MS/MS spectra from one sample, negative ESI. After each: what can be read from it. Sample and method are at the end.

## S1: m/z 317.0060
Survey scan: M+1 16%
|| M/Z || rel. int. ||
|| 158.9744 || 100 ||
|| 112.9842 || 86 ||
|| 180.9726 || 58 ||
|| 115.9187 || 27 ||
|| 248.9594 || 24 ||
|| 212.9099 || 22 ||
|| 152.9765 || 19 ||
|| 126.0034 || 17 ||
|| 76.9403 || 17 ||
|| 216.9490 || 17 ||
Likely inorganic or metal-containing ion. Observed at 33.3 min. Collision energy 21.5.

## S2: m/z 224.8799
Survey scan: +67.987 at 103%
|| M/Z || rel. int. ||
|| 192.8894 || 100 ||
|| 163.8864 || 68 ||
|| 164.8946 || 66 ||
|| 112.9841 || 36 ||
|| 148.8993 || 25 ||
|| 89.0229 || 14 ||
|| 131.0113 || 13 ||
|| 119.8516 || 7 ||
Likely inorganic or metal-containing ion. Observed at 33.3 min. Collision energy 21.5.

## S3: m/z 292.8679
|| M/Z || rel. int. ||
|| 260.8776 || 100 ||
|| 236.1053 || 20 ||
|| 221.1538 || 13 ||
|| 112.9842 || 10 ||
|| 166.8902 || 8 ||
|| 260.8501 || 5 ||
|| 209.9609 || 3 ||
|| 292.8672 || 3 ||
Likely inorganic or metal-containing ion. Observed at 33.3 min. Collision energy 21.5.

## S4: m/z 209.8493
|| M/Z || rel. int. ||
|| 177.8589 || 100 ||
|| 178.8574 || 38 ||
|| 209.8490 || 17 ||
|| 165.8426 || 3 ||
Likely inorganic or metal-containing ion. Observed at 33.3 min. Collision energy 21.5.

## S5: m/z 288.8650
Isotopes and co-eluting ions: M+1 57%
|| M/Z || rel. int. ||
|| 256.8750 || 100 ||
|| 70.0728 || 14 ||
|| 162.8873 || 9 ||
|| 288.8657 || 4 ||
Likely inorganic or metal-containing ion. This scan alone may not settle the call. Observed at 33.4 min. Collision energy 21.5.

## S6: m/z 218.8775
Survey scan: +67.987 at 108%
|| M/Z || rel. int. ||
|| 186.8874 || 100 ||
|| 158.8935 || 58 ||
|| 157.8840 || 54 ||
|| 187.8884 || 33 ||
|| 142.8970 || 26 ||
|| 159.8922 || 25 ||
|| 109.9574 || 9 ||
Likely inorganic or metal-containing ion. Observed at 33.3 min. Collision energy 21.5.

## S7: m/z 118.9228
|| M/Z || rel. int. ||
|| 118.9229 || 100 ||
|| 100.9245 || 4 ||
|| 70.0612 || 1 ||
Likely inorganic or metal-containing ion. This scan alone may not settle the call. Observed at 33.3 min. Collision energy 21.5.

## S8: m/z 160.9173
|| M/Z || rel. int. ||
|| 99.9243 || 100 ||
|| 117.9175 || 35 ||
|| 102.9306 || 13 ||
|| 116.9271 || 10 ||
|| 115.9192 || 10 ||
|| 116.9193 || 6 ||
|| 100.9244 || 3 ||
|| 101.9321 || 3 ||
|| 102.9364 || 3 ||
Likely inorganic or metal-containing ion. The spectrum may be mixed. Observed at 33.3 min. Collision energy 21.5.

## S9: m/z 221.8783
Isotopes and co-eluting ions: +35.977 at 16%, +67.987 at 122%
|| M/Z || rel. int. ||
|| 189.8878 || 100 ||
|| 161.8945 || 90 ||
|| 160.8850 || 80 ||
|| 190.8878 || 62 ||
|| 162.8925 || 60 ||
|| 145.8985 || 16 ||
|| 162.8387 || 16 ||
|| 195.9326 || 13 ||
Likely inorganic or metal-containing ion. Observed at 33.3 min. Collision energy 21.5.

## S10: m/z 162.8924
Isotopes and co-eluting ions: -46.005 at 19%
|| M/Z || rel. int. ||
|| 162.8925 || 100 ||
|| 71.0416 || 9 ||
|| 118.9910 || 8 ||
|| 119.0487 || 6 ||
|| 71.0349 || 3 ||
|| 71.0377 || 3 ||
Likely inorganic or metal-containing ion. This scan alone may not settle the call. Observed at 33.3 min. Collision energy 21.5.

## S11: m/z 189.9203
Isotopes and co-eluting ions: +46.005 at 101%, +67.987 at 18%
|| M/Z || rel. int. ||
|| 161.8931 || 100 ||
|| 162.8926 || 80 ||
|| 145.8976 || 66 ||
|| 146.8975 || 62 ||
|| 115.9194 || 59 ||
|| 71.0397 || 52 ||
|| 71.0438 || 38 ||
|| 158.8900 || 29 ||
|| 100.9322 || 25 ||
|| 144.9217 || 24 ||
Likely inorganic or metal-containing ion. Observed at 33.3 min. Collision energy 21.5.

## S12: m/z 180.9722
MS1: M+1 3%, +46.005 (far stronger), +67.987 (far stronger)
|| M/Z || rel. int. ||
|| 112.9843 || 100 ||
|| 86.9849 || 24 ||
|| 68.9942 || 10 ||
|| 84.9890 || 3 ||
Likely inorganic or metal-containing ion. Observed at 33.4 min. Collision energy 21.5.

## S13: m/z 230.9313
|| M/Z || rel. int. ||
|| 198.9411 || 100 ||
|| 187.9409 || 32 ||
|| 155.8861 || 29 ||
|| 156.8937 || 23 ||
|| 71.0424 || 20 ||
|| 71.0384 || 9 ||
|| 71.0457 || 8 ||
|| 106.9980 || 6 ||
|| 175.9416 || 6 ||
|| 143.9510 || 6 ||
Likely inorganic or metal-containing ion. Observed at 33.4 min. Collision energy 21.5.

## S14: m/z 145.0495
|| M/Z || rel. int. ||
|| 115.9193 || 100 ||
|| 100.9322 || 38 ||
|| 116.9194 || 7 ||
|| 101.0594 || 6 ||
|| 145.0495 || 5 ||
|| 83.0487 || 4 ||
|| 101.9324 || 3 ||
Likely inorganic or metal-containing ion. The spectrum may be mixed. Observed at 33.3 min. Collision energy 21.5.

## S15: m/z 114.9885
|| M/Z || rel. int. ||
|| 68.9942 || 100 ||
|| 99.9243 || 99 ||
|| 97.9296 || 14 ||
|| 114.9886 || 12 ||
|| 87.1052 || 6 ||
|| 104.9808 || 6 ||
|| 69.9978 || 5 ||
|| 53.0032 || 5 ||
Likely inorganic or metal-containing ion. This scan alone may not settle the call. The spectrum may be mixed. Observed at 33.3 min. Collision energy 21.5.

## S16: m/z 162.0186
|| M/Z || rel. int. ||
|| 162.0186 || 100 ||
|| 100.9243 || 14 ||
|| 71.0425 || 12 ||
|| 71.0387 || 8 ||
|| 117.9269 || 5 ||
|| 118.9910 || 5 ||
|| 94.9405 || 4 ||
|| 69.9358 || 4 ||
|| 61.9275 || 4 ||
Likely inorganic or metal-containing ion. This scan alone may not settle the call. Observed at 33.3 min. Collision energy 21.5.

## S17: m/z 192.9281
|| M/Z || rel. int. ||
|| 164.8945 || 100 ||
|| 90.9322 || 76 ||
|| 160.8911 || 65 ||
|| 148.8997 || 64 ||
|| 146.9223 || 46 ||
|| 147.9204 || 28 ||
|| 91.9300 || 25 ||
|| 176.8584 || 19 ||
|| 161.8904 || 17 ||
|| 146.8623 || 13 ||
Likely inorganic or metal-containing ion. The spectrum may be mixed. Observed at 33.3 min. Collision energy 21.5.

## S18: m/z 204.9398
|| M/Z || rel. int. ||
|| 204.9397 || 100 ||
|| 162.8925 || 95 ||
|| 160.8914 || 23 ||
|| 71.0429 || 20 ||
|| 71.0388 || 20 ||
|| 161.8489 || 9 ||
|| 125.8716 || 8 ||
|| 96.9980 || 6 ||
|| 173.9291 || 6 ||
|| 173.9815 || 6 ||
Likely inorganic or metal-containing ion. This scan alone may not settle the call. Observed at 33.3 min. Collision energy 21.5.

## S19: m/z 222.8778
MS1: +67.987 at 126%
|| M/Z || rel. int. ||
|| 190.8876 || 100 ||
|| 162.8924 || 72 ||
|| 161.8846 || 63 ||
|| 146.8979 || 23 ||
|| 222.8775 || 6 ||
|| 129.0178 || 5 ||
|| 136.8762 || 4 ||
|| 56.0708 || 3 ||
Likely inorganic or metal-containing ion. Observed at 33.3 min. Collision energy 21.5.

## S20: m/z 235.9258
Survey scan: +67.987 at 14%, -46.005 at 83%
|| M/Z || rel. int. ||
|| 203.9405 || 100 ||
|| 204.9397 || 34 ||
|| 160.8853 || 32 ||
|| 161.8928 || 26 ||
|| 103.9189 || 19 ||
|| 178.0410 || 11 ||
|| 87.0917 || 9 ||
Likely inorganic or metal-containing ion. Observed at 33.3 min. Collision energy 21.5.

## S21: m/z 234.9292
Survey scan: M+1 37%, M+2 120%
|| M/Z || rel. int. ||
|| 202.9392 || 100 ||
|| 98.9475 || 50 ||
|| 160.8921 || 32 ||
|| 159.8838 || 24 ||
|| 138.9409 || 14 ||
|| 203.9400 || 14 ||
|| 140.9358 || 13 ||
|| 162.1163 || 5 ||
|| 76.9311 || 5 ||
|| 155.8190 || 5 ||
Likely inorganic or metal-containing ion. Observed at 33.4 min. Collision energy 21.5.

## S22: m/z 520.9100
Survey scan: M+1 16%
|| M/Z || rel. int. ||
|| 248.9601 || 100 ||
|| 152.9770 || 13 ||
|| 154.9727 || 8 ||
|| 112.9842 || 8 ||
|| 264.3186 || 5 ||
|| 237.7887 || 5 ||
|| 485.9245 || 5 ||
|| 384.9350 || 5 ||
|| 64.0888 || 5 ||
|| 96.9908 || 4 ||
Likely inorganic or metal-containing ion. Observed at 33.4 min. Collision energy 21.5.

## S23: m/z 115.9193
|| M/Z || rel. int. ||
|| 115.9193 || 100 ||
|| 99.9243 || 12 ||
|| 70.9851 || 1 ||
Likely inorganic or metal-containing ion. This scan alone may not settle the call. Observed at 33.4 min. Collision energy 21.5.

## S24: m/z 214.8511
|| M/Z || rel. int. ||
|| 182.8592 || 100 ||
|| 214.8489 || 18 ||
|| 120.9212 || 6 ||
Likely inorganic or metal-containing ion. The spectrum may be mixed. Observed at 33.4 min. Collision energy 21.5.

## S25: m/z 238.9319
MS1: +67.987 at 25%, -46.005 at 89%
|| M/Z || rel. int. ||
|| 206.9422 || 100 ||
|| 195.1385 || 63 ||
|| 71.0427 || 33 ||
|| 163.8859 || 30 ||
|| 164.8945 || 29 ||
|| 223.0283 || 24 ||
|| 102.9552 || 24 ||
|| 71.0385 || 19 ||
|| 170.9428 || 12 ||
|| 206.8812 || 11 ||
Likely inorganic or metal-containing ion. Observed at 33.4 min. Collision energy 21.5.

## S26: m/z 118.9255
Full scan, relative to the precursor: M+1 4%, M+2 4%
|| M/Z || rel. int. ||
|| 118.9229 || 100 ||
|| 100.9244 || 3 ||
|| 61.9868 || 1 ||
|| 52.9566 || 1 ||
Likely inorganic or metal-containing ion. This scan alone may not settle the call. Observed at 33.4 min. Collision energy 21.5.

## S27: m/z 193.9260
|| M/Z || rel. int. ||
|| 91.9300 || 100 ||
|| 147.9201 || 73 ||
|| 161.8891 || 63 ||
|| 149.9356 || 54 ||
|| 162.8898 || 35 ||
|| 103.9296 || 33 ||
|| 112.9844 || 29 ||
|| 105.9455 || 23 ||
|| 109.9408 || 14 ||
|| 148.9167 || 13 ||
Likely inorganic or metal-containing ion. The spectrum may be mixed. Observed at 33.4 min. Collision energy 21.5.

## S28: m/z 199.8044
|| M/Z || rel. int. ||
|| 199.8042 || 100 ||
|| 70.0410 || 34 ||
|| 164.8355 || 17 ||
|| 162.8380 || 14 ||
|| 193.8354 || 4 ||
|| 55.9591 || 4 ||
Likely inorganic or metal-containing ion. Observed at 33.4 min. Collision energy 21.5.

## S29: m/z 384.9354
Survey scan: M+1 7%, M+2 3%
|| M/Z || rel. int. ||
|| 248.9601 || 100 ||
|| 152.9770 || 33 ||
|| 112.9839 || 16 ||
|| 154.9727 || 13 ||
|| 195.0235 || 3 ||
Likely inorganic or metal-containing ion. Observed at 33.3 min. Collision energy 21.5.

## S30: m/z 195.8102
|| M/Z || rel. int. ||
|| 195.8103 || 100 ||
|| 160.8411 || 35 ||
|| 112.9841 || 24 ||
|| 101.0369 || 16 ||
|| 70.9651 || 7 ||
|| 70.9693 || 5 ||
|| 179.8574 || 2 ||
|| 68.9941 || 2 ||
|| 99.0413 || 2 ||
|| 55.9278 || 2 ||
Likely inorganic or metal-containing ion. Observed at 33.4 min. Collision energy 21.5.

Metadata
Species: Solanum lycopersicum
MS platform: Thermo Q Exactive Plus Orbitrap
Strain: Moneymaker
Material: roots
Treatment: control (no waterlogging)
Extract: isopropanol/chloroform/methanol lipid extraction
Method: C30 reversed phase, negative mode
Sample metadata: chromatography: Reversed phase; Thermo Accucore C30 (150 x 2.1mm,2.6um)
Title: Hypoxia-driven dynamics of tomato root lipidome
